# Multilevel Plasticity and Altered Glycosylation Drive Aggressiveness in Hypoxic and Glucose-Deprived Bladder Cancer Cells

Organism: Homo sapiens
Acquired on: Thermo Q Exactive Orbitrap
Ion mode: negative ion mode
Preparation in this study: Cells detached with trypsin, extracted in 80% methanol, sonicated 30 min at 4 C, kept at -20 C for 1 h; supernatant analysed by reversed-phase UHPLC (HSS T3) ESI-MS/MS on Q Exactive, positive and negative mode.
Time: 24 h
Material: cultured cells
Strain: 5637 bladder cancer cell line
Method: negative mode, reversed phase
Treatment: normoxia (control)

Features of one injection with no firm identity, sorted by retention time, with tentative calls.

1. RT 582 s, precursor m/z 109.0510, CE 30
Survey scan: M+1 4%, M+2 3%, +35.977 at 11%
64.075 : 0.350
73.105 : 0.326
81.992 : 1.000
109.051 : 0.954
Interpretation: Ion formula probably C3H9O4-. Much of the strong signal is not assigned to this ion.

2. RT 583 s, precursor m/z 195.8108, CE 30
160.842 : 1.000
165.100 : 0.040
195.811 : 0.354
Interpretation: Likely inorganic or metal-containing ion.

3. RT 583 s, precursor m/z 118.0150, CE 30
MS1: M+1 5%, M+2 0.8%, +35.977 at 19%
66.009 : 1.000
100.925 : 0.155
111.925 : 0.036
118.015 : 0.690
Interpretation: Ion formula probably C3H4NO4-.

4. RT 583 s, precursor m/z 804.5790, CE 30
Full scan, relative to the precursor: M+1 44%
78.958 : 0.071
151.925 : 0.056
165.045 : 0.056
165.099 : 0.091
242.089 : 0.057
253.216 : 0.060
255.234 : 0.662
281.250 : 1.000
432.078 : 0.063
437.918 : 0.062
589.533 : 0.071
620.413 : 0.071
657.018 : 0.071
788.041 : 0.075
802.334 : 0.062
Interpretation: Ion formula C43H83NO10P-; adduct and structure open. This scan alone may not settle the call.

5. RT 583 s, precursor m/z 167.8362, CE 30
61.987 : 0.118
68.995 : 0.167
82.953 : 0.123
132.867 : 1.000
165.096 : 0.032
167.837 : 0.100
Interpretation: Likely inorganic or metal-containing ion.

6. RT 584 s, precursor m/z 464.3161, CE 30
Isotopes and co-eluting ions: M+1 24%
78.958 : 1.000 <O3P->
140.011 : 0.191 <C2H7NO4P->
165.094 : 0.226
202.103 : 0.191
341.372 : 0.256
432.054 : 0.243
464.317 : 0.229
Interpretation: Ion formula probably C23H47NO6P-.

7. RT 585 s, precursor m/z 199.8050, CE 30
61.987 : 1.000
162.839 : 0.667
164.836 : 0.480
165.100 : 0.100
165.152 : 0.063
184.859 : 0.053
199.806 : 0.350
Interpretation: Likely inorganic or metal-containing ion. The spectrum may be mixed.

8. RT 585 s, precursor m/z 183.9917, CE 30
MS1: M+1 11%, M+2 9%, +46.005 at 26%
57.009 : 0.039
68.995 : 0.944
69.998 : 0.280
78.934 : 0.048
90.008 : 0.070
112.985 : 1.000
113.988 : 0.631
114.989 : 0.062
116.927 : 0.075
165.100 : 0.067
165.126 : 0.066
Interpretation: Ion formula C3HF6O2-; adduct and structure open. Likely class: Organooxygen compounds. What was isolated is the M+1 isotope of that ion.

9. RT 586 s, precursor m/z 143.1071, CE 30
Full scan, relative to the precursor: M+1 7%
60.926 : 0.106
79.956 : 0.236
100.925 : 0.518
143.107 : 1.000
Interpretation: Likely inorganic or metal-containing ion. This scan alone may not settle the call.

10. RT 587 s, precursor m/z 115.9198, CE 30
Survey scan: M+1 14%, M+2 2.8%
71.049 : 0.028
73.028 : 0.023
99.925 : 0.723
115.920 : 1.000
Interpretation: Likely inorganic or metal-containing ion. This scan alone may not settle the call.

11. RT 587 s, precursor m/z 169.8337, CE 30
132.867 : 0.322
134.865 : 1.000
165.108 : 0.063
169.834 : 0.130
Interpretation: Likely inorganic or metal-containing ion. This scan alone may not settle the call.

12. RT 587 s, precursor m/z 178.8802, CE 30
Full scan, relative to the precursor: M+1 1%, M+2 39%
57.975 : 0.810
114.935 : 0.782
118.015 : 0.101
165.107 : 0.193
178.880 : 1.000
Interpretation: Likely inorganic or metal-containing ion.

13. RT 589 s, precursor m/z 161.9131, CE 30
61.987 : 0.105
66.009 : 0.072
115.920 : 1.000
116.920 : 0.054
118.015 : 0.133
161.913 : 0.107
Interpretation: Likely inorganic or metal-containing ion.

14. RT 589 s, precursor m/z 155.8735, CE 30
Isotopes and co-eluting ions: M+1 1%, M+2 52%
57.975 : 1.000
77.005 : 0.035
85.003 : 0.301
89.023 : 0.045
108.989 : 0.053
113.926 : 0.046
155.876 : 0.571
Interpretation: Likely inorganic or metal-containing ion. This scan alone may not settle the call.

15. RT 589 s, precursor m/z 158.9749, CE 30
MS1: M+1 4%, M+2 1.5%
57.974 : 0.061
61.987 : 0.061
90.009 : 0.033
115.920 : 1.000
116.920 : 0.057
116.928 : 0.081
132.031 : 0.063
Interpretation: Likely inorganic or metal-containing ion.

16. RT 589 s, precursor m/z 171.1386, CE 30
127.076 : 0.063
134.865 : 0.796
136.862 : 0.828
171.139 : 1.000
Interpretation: Likely inorganic or metal-containing ion. The spectrum may be mixed.

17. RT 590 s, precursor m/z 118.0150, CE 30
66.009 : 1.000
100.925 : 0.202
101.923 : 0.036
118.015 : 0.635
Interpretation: Ion formula probably C3H4NO4-. This scan alone may not settle the call. The spectrum may be mixed.

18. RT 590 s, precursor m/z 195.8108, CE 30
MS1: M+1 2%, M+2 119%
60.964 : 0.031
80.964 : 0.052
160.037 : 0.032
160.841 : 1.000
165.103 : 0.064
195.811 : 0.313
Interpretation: Likely inorganic or metal-containing ion.

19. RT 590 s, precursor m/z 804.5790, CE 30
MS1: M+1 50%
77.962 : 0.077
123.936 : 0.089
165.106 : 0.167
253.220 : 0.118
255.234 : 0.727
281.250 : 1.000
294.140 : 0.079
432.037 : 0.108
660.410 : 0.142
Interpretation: Ion formula C43H83NO10P-; adduct and structure open. This scan alone may not settle the call.

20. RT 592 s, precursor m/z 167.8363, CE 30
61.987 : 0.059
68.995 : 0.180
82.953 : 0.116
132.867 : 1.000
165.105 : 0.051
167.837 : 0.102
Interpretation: Likely inorganic or metal-containing ion.

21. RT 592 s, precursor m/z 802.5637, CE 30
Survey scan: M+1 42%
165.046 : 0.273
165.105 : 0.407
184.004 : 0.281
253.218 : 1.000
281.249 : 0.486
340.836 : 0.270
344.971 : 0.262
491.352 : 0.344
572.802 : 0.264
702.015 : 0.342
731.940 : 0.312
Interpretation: Ion formula probably C43H81NO10P-.

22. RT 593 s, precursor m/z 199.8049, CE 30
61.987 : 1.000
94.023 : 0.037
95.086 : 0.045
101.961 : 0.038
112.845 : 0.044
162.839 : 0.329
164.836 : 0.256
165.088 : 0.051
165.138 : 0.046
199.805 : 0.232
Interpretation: Likely inorganic or metal-containing ion. The spectrum may be mixed.
